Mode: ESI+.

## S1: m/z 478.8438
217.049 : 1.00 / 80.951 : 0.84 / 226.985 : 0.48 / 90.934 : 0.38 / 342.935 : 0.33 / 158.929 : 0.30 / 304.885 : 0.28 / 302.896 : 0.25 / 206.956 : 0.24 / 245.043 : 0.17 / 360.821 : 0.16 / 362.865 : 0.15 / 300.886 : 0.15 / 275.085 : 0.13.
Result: Reads as inorganic or metal-containing ion. Elutes at 8.7 min.

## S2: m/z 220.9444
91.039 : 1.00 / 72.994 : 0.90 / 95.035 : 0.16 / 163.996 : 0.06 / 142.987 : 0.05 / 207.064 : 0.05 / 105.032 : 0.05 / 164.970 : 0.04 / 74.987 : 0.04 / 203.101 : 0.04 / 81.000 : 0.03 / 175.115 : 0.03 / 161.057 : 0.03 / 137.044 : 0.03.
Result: Reads as siloxane background ion. A better scan would help confirm this. Elutes at 8.7 min.

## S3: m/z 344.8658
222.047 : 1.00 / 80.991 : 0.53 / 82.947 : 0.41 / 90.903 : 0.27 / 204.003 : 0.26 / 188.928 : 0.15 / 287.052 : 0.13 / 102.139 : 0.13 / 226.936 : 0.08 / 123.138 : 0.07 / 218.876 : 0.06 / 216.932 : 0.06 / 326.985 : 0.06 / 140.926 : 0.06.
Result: Reads as inorganic or metal-containing ion. A better scan would help confirm this. Elutes at 8.7 min.

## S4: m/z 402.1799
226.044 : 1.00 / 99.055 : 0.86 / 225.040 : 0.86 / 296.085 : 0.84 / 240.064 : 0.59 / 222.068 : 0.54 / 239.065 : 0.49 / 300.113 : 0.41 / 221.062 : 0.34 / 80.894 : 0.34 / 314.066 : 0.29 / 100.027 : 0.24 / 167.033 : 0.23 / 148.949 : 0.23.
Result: No confident match or formula. Elutes at 8.7 min.

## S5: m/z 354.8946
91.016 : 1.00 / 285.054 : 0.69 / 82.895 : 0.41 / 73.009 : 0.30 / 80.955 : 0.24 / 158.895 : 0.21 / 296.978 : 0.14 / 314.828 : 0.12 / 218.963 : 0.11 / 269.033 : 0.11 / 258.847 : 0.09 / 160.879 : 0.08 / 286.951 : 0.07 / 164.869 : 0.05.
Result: Reads as inorganic or metal-containing ion. A better scan would help confirm this. Elutes at 8.7 min.

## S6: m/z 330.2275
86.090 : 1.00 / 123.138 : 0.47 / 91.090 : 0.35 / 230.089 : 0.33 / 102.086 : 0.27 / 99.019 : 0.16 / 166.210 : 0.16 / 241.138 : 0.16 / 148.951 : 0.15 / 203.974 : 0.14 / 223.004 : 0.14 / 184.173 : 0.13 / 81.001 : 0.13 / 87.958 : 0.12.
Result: Best ion formula, uncertain: C17H32NO5+. Some main peaks are unassigned, so the spectrum may be mixed. Elutes at 8.7 min.

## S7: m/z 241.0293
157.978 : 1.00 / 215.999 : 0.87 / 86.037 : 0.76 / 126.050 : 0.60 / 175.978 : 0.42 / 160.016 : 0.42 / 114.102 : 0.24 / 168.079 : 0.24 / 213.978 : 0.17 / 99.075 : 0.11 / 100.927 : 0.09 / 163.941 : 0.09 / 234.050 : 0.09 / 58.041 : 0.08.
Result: Best ion formula, uncertain: C12H10NaO2S+. This ion alone may not settle the call. Some main peaks are unassigned, so the spectrum may be mixed. Elutes at 8.7 min.

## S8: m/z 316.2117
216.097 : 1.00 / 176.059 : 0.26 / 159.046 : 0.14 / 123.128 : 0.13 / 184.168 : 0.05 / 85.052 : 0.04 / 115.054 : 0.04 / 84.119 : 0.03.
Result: The ion is C16H30NO5+. A better scan would help confirm this. Some main peaks are unassigned, so the spectrum may be mixed. Elutes at 8.7 min.

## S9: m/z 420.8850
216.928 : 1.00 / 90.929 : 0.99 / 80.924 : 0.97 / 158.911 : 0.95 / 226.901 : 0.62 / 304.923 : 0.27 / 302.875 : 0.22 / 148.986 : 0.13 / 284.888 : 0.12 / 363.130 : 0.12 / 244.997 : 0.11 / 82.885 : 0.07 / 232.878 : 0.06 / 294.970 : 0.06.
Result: Reads as inorganic or metal-containing ion. Elutes at 8.7 min.

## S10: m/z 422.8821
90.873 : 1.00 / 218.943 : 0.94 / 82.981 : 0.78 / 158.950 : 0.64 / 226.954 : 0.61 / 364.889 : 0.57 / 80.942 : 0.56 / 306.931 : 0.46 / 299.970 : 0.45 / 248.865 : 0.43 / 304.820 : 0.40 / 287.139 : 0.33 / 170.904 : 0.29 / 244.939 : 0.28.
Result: Reads as inorganic or metal-containing ion. Elutes at 8.7 min.

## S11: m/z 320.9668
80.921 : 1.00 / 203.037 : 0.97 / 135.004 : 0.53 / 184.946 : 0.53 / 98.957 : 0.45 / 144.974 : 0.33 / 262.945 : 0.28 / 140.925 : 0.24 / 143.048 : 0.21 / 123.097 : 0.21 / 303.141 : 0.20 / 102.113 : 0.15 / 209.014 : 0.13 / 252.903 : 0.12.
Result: Neutral losses: C5H8 to 252.903. Elutes at 8.7 min.

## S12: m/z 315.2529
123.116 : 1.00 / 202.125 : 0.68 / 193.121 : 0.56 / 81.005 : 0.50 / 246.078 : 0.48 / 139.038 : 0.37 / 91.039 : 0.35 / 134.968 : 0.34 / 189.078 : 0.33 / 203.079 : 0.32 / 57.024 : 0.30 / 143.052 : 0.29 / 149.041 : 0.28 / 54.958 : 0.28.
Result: The ion is C18H35O4+. Some main peaks are unassigned, so the spectrum may be mixed. Elutes at 8.7 min.

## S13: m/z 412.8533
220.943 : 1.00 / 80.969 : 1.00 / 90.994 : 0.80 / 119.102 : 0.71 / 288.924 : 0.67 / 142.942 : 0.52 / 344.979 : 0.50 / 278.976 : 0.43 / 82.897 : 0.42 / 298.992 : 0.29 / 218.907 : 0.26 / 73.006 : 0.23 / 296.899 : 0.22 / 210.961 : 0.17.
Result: Reads as inorganic or metal-containing ion. A better scan would help confirm this. Elutes at 8.7 min.

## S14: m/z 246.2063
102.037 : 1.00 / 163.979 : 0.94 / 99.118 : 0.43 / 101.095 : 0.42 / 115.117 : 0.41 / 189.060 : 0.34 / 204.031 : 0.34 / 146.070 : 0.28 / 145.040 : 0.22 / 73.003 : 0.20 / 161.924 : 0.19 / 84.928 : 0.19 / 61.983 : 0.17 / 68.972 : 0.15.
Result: Best ion formula, uncertain: C13H28NO3+. Some main peaks are unassigned, so the spectrum may be mixed. Elutes at 8.7 min.

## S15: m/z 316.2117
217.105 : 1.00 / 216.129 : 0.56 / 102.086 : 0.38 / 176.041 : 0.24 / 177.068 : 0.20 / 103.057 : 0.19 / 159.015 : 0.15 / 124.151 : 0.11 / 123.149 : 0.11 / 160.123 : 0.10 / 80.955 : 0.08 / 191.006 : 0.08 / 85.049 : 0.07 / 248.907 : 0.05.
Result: The ion is C16H30NO5+. A better scan would help confirm this. Some main peaks are unassigned, so the spectrum may be mixed. Elutes at 8.7 min.

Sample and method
Organism: Homo sapiens
Instrument: Orbitrap Eclipse
Preparation in this study: NIST SRM 1950 plasma lipid extract, capillary nanoLC, nanoelectrospray, Orbitrap Eclipse; data-dependent MS/MS acquired in Orbitrap or linear ion trap.
Material: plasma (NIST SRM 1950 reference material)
Method: MS/MS in quadrupole linear ion trap
Study: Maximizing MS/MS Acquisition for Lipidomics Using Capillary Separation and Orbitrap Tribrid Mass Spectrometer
Keywords: lipidomics, nanoLC, tribrid instrument
